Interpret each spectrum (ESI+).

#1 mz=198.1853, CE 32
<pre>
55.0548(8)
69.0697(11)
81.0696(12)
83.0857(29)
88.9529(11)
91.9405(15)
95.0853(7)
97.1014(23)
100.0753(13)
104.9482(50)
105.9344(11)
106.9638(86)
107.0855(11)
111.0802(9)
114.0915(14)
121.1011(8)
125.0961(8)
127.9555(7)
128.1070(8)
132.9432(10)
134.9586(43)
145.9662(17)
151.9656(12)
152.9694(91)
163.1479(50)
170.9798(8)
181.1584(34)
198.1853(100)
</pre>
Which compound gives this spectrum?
Ion formula probably C12H24NO+. Some main peaks are unassigned, so the spectrum may be mixed. Retention time: 11.7 min.

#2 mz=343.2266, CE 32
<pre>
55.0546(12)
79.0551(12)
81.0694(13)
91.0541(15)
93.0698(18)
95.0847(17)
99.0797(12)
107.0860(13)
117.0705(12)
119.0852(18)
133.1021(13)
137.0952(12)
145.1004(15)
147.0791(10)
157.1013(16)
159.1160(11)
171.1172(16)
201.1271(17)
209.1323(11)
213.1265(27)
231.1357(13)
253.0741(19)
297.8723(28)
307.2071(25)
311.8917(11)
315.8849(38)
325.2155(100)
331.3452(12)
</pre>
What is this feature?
Losses from the precursor: H2O to 325.2155. By mass alone: 171.1172 C13H15+, 157.1013 C12H13+, 119.0852 C9H11+, 117.0705 C9H9+, 107.0860 C8H11+, 93.0698 C7H9+, 91.0541 C7H7+, 81.0694 C6H9+, 55.0546 C4H7+. Often a marker: 91.0541 (benzyl or tropylium); isomers are possible. Retention time: 11.8 min.

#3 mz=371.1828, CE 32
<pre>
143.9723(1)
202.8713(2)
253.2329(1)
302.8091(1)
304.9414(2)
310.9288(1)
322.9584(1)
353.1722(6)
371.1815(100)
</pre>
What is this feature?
Ion formula probably C20H28NaO5+. This scan alone may not settle the call. Retention time: 11.8 min.

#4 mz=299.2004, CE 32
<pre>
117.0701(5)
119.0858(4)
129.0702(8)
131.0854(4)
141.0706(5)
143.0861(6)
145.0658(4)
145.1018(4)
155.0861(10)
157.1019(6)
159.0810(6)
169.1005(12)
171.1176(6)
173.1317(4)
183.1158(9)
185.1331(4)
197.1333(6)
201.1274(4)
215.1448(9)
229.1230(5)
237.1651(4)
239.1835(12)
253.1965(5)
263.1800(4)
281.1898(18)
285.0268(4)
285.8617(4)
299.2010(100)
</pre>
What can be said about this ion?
Tentatively 15-deoxy-PGJ2, CCCCCC=CC=C1C(=O)C=CC1CC=CCCCC(=O)O (C20H28O3, [M+H-H2O]+). Retention time: 11.8 min.
Peak formulas, by exact mass: 117.0701: C9H9+; 119.0858: C9H11+; 129.0702: C10H9+; 131.0854: C10H11+; 141.0706: C11H9+; 143.0861: C11H11+; 145.0658: C10H9O+; 145.1018: C11H13+; 155.0861: C12H11+; 157.1019: C12H13+; 159.0810: C11H11O+; 169.1005: C13H13+; 171.1176: C13H15+; 173.1317: C13H17+; 185.1331: C14H17+; 197.1333: C15H17+; 201.1274: C14H17O+; 229.1230: C15H17O2+; 263.1800: C20H23+; 281.1898: C20H25O+; 299.2010: C20H27O2+ precursor
Chance of each structure: 15-deoxy-PGJ2, CCCCCC=CC=C1C(=O)C=CC1CC=CCCCC(=O)O as [M+H-H2O]+ (0.50); Prostaglandin J2, CCCCCC(O)C=CC1C(=O)C=CC1CC=CCCCC(=O)O as [M+H-2H2O]+ (0.07); 15-deoxy-Delta(12,14)-prostaglandin A2, CCCCCC=CC=C1C=CC(=O)C1CC=CCCCC(=O)O as [M+H-H2O]+ (0.05); CCCCCC=CC=C1C(=O)CCC1C=CC(O)CCCC(=O)O as [M+H-2H2O]+ (0.05); none of these (0.33)

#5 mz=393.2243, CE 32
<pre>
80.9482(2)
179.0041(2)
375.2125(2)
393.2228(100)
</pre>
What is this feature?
Ion formula probably C20H34NaO6+. This scan alone may not settle the call. Retention time: 11.8 min.

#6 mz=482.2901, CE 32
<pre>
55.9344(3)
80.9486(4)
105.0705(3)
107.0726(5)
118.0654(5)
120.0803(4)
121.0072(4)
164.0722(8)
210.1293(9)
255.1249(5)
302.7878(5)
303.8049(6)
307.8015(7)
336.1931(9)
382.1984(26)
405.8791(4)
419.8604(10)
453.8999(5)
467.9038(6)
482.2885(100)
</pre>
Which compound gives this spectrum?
Composition C29H40NO5+; not identified further. This scan alone may not settle the call. Retention time: 11.8 min.

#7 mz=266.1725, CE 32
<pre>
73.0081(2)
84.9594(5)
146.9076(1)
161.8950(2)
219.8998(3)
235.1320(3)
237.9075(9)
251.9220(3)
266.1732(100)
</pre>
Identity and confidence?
Likely inorganic or metal-containing ion. This scan alone may not settle the call. Retention time: 11.8 min.

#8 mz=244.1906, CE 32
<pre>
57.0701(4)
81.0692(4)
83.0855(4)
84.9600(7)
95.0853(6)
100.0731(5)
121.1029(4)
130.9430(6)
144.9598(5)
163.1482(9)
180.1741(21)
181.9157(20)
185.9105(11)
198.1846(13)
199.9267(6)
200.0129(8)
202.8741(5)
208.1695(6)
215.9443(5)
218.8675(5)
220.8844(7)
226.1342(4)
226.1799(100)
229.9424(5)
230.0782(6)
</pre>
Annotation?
Likely N-Undecanoylglycine, CCCCCCCCCCC(=O)NCC(=O)O or a close isomer (C13H25NO3, [M+H]+). Class: Carboxylic acids and derivatives. Retention time: 11.8 min.
Peak formulas, by exact mass: 57.0701: C4H9+; 95.0853: C7H11+; 163.1482: C12H19+; 180.1741: C12H22N+; 198.1846: C12H24NO+; 208.1695: C13H22NO+; 226.1799: C13H24NO2+
Chance of each structure for C13H25NO3 [M+H]+: N-Undecanoylglycine, CCCCCCCCCCC(=O)NCC(=O)O (0.79); none of these (0.21)

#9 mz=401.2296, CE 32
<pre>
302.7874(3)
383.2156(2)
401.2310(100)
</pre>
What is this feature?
Ion formula probably C22H34NaO5+. This scan alone may not settle the call. Retention time: 11.8 min.

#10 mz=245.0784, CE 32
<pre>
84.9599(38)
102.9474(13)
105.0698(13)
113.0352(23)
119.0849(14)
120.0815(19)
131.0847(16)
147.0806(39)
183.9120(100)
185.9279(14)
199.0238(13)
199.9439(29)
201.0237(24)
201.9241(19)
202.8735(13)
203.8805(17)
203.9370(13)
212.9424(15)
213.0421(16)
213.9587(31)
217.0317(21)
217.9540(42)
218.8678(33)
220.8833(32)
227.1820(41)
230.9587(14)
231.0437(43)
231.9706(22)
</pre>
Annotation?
By mass alone: 113.0352 C4H5N2O2+, 105.0698 C8H9+. The spectrum may be mixed. Retention time: 11.8 min.

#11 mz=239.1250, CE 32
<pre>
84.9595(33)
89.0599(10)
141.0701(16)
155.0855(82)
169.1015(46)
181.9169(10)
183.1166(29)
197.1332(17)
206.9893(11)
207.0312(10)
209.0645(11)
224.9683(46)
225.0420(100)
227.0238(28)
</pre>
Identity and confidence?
Likely siloxane background ion. This scan alone may not settle the call. The spectrum may be mixed. Retention time: 11.8 min.

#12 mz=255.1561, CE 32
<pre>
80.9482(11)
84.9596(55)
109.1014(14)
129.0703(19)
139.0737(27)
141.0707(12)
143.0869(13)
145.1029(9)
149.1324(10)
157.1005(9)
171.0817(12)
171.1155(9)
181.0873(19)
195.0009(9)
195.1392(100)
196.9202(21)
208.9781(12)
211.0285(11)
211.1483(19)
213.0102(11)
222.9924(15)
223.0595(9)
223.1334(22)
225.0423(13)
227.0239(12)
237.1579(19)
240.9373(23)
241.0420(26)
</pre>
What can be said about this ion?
No confident match or formula. The spectrum may be mixed. Retention time: 11.8 min.

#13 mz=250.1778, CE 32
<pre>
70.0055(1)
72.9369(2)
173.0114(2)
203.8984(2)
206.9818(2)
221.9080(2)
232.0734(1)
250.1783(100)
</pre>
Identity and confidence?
Composition C13H25NNaO2+; not identified further. Another ion of the same compound would help confirm this. Retention time: 11.8 min.

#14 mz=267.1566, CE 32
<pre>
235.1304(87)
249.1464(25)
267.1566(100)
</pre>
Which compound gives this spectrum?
Ion C13H24NaO4+, likely [M+Na]+ of C13H24O4; structure open. This scan alone may not settle the call. Retention time: 11.8 min.
Peak formulas, by exact mass: 235.1304: C12H20NaO3+; 249.1464: C13H22NaO3+; 267.1566: C13H24NaO4+ precursor
Chance of each structure for C13H24O4 [M+Na]+: Brassylic acid, O=C(O)CCCCCCCCCCCC(=O)O (0.12); none of these (0.88)

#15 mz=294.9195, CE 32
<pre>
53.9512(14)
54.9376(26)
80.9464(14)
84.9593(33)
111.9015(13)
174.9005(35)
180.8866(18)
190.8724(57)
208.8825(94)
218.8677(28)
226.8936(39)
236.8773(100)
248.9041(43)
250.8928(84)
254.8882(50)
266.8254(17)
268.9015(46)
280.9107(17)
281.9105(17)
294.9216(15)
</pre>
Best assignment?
Likely inorganic or metal-containing ion. The spectrum may be mixed. Retention time: 11.8 min.

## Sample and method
Acquired on: Thermo Q Exactive HF-X Orbitrap
Study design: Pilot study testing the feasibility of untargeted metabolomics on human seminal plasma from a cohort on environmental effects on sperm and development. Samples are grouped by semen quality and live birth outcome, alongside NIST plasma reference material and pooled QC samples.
Run type: pooled QC
Sample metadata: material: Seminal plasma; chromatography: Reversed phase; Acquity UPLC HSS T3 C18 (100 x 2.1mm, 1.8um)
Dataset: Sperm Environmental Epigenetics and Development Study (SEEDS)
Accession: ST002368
